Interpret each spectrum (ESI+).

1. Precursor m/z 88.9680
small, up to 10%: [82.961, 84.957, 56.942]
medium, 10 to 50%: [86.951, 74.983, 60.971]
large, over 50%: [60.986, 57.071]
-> Likely inorganic or metal-containing ion. Elutes at 585 s.

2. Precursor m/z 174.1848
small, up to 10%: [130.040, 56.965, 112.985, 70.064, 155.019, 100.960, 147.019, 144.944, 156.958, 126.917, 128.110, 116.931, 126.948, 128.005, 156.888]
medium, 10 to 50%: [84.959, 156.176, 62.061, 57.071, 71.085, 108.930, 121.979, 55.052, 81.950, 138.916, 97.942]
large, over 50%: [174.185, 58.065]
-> Ion C10H24NO+, likely [M+H]+ of C10H23NO; structure open. Elutes at 603 s.

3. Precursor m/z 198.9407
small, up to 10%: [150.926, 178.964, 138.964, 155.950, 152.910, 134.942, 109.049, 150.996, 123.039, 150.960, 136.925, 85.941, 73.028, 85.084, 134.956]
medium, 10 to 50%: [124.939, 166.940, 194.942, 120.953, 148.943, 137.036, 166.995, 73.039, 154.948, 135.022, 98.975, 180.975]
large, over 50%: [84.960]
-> Mass differences fit C2H2O3 to 124.939. Elutes at 607 s.

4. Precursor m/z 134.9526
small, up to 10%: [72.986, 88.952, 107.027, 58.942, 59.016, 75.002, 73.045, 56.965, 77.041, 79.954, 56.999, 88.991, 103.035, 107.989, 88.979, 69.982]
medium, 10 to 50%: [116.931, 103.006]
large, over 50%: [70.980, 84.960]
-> Likely inorganic or metal-containing ion. Elutes at 613 s.

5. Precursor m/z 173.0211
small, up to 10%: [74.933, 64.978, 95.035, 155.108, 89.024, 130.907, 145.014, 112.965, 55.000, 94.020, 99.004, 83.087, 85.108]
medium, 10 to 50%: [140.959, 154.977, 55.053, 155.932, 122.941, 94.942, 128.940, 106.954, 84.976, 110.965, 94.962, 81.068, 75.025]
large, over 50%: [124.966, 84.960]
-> Unassigned. Elutes at 616 s.

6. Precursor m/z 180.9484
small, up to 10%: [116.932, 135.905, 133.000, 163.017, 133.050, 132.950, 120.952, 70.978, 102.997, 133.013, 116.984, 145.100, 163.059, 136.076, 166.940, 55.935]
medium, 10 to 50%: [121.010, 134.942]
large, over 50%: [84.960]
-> Likely inorganic or metal-containing ion. Elutes at 621 s.

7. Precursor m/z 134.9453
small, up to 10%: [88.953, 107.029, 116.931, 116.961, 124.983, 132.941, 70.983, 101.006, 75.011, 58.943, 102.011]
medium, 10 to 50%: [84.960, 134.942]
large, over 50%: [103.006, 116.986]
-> Likely inorganic or metal-containing ion. Elutes at 621 s.

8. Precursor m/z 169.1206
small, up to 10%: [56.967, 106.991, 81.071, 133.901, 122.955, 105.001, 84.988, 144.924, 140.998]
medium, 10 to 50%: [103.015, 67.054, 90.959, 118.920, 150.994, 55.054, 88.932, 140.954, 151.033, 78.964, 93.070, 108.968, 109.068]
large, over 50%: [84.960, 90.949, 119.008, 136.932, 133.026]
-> Unassigned. Elutes at 624 s.

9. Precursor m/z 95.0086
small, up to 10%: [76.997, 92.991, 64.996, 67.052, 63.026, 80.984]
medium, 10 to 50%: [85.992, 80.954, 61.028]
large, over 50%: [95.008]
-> Mass differences fit H2O to 76.997. Elutes at 624 s.

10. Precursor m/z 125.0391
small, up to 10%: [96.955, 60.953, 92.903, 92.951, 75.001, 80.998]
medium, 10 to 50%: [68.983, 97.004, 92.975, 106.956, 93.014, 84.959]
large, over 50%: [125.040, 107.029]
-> Probably not a sample metabolite as such: aluminium adduct ion, AlC2H10O4+. Elutes at 632 s.

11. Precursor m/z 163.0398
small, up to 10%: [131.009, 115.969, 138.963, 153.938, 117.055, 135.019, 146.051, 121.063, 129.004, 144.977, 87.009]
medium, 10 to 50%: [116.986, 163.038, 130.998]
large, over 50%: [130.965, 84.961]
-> Likely inorganic or metal-containing ion. Elutes at 632 s.

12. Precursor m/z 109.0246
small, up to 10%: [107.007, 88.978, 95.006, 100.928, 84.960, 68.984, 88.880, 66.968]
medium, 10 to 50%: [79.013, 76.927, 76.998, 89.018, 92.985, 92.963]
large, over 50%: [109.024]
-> Mass differences fit HF to 89.018, CH2O to 79.013, CH4O to 76.998. Elutes at 640 s.

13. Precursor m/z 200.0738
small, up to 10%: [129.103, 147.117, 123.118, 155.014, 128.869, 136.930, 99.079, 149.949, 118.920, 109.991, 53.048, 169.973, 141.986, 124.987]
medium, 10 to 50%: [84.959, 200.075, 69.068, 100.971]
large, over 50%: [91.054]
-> The ion is C9H14NO2S+. This scan alone may not settle the call. Elutes at 640 s.
Peaks:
69.068 = C5H9+
91.054 = C7H7+
99.079 = C6H11O+
200.075 = C9H14NO2S+ precursor

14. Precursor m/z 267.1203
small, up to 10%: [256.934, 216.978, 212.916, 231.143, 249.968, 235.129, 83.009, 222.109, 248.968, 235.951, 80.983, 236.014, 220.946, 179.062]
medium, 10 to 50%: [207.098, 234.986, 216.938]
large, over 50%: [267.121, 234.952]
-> Mass differences fit HCl to 231.143, C2H4O2 to 207.098. Elutes at 646 s.

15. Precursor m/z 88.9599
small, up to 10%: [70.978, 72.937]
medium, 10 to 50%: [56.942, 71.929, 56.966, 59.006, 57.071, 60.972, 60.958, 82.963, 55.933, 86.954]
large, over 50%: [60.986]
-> Likely inorganic or metal-containing ion. Elutes at 653 s.

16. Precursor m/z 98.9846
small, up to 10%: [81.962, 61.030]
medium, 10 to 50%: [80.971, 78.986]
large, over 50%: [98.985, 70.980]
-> Likely inorganic or metal-containing ion. Elutes at 662 s.

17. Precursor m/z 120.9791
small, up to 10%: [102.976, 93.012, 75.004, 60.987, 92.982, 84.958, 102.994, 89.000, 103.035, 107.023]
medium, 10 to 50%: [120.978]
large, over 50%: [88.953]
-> Mass differences fit CH4O to 88.953. Ranked ion formulas (unconfirmed): C3H5OS2+ (score 0.08, explains 34%). Elutes at 667 s.

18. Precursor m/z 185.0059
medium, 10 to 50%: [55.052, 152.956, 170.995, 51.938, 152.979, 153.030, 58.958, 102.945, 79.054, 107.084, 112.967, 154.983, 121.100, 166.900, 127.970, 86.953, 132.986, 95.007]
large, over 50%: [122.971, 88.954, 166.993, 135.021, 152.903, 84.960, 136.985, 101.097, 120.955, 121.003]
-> Mass differences fit CH4O to 152.979. Elutes at 667 s.

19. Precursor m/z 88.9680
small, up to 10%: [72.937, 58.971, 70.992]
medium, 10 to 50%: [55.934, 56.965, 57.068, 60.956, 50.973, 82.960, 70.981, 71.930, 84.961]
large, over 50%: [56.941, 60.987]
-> Likely inorganic or metal-containing ion. Elutes at 676 s.

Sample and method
Instrument: 6545 Q-TOF LC/MS
Run type: blank
Data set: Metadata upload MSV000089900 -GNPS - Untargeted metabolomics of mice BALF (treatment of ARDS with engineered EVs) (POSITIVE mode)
Tags: BALF, Mouse, ARDS, Extracellular vesicles
